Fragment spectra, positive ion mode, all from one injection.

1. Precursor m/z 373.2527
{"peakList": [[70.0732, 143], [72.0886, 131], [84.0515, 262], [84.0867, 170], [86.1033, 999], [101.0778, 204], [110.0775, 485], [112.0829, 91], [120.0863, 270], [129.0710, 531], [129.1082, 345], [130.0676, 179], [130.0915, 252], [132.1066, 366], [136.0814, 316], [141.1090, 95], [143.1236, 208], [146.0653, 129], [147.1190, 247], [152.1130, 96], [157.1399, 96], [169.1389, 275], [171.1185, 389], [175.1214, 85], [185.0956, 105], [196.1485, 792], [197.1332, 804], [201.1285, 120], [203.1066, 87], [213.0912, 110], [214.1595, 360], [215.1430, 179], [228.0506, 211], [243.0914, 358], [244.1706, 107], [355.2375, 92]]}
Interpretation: Fragments with one fitting formula: 171.1185 C13H15+, 129.0710 C10H9+. Eluted at 198 s.

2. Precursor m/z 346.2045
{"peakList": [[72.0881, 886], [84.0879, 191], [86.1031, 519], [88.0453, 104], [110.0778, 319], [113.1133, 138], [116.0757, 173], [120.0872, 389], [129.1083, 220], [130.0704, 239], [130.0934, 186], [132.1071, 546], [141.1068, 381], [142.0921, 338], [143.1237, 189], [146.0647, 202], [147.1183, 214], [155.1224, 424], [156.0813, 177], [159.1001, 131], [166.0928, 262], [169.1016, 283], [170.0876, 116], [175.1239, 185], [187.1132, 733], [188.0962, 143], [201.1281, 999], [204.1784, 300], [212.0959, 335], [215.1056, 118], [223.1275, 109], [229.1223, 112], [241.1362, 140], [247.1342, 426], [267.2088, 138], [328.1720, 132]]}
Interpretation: Neutral losses: C8H13NO5 to 143.1237. Fragments with one fitting formula: 147.1183 C11H15+. Eluted at 187 s.

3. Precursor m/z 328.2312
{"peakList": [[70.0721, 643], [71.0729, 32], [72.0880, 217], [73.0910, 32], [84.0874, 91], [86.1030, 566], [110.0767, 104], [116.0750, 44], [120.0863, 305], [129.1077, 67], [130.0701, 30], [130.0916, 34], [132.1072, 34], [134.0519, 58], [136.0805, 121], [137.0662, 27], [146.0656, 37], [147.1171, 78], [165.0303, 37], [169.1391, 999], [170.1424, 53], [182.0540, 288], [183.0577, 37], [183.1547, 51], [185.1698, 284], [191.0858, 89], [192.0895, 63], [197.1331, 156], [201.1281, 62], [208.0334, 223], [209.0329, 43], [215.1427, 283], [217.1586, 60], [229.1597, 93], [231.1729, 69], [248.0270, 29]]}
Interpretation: Ion formula probably C14H34NO7+. The call may need more than this one scan. Much of the strong signal is not assigned to this ion. Eluted at 192 s.

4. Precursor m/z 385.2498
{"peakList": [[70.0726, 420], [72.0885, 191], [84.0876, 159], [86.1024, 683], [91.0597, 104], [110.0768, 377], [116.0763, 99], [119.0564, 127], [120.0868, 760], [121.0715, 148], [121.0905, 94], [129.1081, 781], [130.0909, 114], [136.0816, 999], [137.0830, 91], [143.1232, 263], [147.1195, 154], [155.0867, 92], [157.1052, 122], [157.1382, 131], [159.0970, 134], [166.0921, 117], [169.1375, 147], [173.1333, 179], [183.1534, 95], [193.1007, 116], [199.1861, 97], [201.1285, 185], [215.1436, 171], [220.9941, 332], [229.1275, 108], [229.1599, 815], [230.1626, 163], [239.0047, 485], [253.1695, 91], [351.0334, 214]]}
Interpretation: Ion formula probably C18H33N4O5+. A better scan would help confirm this. Much of the strong signal is not assigned to this ion. Eluted at 201 s.

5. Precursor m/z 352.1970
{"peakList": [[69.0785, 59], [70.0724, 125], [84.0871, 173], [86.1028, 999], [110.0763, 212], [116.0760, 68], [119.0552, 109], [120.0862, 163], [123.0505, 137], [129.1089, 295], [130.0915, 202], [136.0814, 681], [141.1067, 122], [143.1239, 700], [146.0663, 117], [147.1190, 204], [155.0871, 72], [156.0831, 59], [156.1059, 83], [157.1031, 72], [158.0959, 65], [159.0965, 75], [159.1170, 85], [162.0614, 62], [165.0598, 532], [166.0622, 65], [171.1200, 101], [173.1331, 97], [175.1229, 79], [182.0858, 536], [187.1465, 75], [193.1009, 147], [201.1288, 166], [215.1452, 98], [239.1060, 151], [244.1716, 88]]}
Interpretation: Fragments with one fitting formula: 157.1031 C12H13+. Eluted at 177 s.

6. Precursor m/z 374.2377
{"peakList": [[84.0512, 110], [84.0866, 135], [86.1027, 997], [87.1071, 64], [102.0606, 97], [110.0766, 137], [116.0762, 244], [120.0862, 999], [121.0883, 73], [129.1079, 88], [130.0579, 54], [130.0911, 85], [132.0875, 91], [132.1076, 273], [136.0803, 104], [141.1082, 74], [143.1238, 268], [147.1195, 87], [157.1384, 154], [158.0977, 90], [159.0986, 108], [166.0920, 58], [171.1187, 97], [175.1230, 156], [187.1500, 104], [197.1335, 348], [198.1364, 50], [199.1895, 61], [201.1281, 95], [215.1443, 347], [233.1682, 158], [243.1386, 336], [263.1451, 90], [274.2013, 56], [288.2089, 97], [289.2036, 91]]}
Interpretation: Fragments with one fitting formula: 171.1187 C13H15+, 158.0977 C11H12N+. Eluted at 212 s.

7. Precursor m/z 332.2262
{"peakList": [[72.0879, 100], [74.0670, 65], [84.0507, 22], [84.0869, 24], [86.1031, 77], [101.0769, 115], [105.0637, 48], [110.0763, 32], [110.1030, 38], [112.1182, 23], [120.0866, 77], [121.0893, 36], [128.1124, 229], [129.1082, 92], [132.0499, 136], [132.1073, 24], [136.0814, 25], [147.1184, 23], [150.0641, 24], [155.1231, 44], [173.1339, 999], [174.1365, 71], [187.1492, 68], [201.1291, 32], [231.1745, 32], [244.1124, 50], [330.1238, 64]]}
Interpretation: Ion formula probably C20H30NO3+. The call may need more than this one scan. (p = 0.50). Eluted at 181 s.

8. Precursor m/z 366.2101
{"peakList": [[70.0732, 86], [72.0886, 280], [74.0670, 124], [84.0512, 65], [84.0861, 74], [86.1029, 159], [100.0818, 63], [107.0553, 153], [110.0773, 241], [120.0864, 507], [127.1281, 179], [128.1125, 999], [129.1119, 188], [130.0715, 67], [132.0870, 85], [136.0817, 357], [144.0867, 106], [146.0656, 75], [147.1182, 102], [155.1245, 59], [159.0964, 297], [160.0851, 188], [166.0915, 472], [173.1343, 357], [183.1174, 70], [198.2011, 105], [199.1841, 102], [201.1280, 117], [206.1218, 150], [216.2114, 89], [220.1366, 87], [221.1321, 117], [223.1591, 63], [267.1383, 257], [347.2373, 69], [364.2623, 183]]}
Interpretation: Fragments with one fitting formula: 173.1343 C13H17+, 147.1182 C11H15+. Eluted at 197 s.

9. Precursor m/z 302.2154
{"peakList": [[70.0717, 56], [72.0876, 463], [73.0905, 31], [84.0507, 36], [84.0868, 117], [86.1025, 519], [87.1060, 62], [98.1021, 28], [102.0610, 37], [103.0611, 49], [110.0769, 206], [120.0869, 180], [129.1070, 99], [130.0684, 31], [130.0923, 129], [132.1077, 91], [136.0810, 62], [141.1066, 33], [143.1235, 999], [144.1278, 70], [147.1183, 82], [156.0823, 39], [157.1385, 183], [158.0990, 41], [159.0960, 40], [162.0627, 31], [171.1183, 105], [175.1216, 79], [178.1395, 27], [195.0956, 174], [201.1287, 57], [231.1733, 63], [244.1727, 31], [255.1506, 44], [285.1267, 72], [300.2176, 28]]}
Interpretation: Fragments with one fitting formula: 171.1183 C13H15+, 147.1183 C11H15+. Eluted at 183 s.

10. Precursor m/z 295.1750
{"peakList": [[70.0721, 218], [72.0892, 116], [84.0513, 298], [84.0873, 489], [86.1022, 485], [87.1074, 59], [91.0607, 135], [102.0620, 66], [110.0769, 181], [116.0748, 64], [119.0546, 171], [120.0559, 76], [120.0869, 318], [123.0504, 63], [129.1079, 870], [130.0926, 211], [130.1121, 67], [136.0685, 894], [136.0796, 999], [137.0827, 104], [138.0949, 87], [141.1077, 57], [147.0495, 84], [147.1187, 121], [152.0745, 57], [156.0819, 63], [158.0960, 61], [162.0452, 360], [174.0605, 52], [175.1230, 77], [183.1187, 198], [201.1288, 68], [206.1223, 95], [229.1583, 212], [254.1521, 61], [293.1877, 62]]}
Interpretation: Fragments with one fitting formula: 147.1187 C11H15+. Eluted at 178 s.

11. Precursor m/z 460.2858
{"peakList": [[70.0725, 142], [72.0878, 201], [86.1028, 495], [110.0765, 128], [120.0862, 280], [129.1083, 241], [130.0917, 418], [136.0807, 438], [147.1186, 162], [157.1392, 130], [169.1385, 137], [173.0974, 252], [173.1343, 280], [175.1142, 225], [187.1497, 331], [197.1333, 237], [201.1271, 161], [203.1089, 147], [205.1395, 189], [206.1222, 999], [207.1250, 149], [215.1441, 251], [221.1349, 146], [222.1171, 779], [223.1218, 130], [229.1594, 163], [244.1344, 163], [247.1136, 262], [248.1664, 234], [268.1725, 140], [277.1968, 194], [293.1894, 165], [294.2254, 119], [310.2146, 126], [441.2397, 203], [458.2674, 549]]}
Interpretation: Fragments with one fitting formula: 173.1343 C13H17+, 147.1186 C11H15+. Eluted at 199 s.

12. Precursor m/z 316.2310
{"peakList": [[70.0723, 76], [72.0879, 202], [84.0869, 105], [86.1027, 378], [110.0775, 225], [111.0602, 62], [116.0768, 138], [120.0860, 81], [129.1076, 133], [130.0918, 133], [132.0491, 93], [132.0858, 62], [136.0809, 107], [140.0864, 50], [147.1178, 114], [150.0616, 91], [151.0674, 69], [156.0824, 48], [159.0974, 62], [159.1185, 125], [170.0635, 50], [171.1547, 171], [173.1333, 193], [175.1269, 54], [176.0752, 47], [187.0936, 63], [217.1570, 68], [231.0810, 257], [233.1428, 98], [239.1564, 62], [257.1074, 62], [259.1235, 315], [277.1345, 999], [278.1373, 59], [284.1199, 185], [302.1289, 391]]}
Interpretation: Fragments with one fitting formula: 159.1185 C12H15+, 147.1178 C11H15+. Eluted at 176 s.

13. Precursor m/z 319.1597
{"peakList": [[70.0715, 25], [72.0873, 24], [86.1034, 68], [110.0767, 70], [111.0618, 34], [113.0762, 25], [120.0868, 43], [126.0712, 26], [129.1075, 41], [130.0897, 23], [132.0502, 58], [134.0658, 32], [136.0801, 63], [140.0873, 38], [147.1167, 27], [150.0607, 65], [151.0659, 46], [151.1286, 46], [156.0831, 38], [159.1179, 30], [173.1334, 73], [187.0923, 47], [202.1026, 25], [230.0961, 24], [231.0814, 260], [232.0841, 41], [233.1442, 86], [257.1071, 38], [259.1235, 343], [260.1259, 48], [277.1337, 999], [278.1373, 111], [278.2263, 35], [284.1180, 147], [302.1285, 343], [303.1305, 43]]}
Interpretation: Likely metal adduct ion. (p = 0.55). Eluted at 176 s.

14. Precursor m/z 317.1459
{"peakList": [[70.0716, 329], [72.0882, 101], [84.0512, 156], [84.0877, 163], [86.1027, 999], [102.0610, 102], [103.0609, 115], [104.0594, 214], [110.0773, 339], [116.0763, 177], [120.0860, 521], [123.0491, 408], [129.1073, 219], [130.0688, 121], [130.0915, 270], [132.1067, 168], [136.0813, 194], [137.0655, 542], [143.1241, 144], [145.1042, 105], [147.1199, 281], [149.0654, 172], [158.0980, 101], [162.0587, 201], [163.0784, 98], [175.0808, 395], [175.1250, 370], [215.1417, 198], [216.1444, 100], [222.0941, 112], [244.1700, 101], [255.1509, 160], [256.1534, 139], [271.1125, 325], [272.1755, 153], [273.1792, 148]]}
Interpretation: Ion formula probably C15H22N2NaO4+. This ion alone may not settle the call. Much of the strong signal is not assigned to this ion. Eluted at 194 s.

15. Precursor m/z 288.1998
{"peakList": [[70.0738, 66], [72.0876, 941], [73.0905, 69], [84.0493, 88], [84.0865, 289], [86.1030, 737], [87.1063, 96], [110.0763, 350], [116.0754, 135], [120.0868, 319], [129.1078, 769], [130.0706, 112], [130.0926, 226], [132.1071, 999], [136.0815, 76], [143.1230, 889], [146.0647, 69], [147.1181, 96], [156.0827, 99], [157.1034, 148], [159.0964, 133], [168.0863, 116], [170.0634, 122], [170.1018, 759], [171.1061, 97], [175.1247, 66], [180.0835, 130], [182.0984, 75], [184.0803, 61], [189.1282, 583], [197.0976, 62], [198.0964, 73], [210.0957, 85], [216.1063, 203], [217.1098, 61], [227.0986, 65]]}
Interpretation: Fragments with one fitting formula: 156.0827 C11H10N+, 147.1181 C11H15+. Eluted at 184 s.

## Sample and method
Species: Mus musculus
Instrument: impact
Study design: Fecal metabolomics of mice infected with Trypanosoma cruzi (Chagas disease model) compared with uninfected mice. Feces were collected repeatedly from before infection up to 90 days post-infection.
Sample: treatment: uninfected control; latitude and longitude as deposited: 32.84 N, 117.26 W; health: healthy; infection phase: post; extract: 50% methanol; time: day 24 post-infection; material: feces; method: LC-MS C18 positive ESI, maXis Impact
